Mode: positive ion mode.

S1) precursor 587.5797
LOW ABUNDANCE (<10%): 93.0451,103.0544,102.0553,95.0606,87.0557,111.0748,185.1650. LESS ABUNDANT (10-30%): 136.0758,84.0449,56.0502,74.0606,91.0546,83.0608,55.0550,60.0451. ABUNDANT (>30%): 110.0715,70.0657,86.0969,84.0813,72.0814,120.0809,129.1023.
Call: Small ions: 120.0809 C8H10N+, 110.0715 C5H8N3+, 103.0544 C8H7+, 102.0553 C4H8NO2+, 95.0606 C5H7N2+, 93.0451 C5H5N2+, 91.0546 C7H7+, 87.0557 C3H7N2O+, 86.0969 C5H12N+, 84.0813 C5H10N+, 84.0449 C4H6NO+, 83.0608 C4H7N2+, 74.0606 C3H8NO+, 72.0814 C4H10N+, 70.0657 C4H8N+, 60.0451 C2H6NO+, 56.0502 C3H6N+, 55.0550 C4H7+. RT = 363 s

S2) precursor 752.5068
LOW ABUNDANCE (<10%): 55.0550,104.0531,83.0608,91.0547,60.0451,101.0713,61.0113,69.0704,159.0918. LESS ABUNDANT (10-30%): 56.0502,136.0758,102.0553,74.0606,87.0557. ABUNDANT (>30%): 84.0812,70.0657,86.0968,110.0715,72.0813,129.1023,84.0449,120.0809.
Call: Small ions: 159.0918 C10H11N2+, 120.0809 C8H10N+, 110.0715 C5H8N3+, 102.0553 C4H8NO2+, 101.0713 C4H9N2O+, 91.0547 C7H7+, 87.0557 C3H7N2O+, 86.0968 C5H12N+, 84.0812 C5H10N+, 84.0449 C4H6NO+, 83.0608 C4H7N2+, 74.0606 C3H8NO+, 72.0813 C4H10N+, 70.0657 C4H8N+, 69.0704 C5H9+, 60.0451 C2H6NO+, 56.0502 C3H6N+, 55.0550 C4H7+. RT = 363 s

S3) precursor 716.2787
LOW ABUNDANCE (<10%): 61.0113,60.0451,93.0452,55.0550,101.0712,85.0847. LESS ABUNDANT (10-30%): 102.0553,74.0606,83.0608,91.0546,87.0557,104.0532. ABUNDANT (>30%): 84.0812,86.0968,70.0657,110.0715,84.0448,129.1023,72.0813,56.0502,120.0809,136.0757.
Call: Small ions: 120.0809 C8H10N+, 110.0715 C5H8N3+, 102.0553 C4H8NO2+, 101.0712 C4H9N2O+, 93.0452 C5H5N2+, 91.0546 C7H7+, 87.0557 C3H7N2O+, 86.0968 C5H12N+, 84.0812 C5H10N+, 84.0448 C4H6NO+, 83.0608 C4H7N2+, 74.0606 C3H8NO+, 72.0813 C4H10N+, 70.0657 C4H8N+, 60.0451 C2H6NO+, 56.0502 C3H6N+, 55.0550 C4H7+. RT = 365 s

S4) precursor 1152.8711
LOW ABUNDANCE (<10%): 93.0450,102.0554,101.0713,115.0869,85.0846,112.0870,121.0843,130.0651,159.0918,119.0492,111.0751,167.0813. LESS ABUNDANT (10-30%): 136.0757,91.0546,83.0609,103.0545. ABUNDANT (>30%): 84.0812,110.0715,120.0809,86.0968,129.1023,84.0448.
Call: Small ions: 120.0809 C8H10N+, 115.0869 C5H11N2O+, 112.0870 C5H10N3+, 110.0715 C5H8N3+, 103.0545 C8H7+, 102.0554 C4H8NO2+, 101.0713 C4H9N2O+, 93.0450 C5H5N2+, 91.0546 C7H7+, 86.0968 C5H12N+, 84.0812 C5H10N+, 84.0448 C4H6NO+, 83.0609 C4H7N2+. RT = 365 s

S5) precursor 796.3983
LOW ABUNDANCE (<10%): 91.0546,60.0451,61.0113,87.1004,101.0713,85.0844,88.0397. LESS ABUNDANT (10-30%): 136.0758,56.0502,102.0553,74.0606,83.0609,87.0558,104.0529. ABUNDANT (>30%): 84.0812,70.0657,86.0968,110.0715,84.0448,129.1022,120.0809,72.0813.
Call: Small ions: 120.0809 C8H10N+, 110.0715 C5H8N3+, 102.0553 C4H8NO2+, 101.0713 C4H9N2O+, 91.0546 C7H7+, 88.0397 C3H6NO2+, 87.0558 C3H7N2O+, 86.0968 C5H12N+, 84.0812 C5H10N+, 84.0448 C4H6NO+, 83.0609 C4H7N2+, 74.0606 C3H8NO+, 72.0813 C4H10N+, 70.0657 C4H8N+, 60.0451 C2H6NO+, 56.0502 C3H6N+. RT = 368 s

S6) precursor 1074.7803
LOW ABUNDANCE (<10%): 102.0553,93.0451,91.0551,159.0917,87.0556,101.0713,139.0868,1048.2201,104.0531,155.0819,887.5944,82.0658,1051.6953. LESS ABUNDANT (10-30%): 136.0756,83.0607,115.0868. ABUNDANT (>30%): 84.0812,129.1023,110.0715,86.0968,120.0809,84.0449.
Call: Small ions: 159.0917 C10H11N2+, 155.0819 C7H11N2O2+, 120.0809 C8H10N+, 115.0868 C5H11N2O+, 110.0715 C5H8N3+, 102.0553 C4H8NO2+, 101.0713 C4H9N2O+, 93.0451 C5H5N2+, 91.0551 C7H7+, 87.0556 C3H7N2O+, 86.0968 C5H12N+, 84.0812 C5H10N+, 84.0449 C4H6NO+, 83.0607 C4H7N2+, 82.0658 C5H8N+. RT = 369 s

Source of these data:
Species: Golden Syrian hamster
Mass spectrometer: Q Exactive Plus
Treatment: no antibiotics
Health: infected with Leishmania donovani
Material: spleen
Method: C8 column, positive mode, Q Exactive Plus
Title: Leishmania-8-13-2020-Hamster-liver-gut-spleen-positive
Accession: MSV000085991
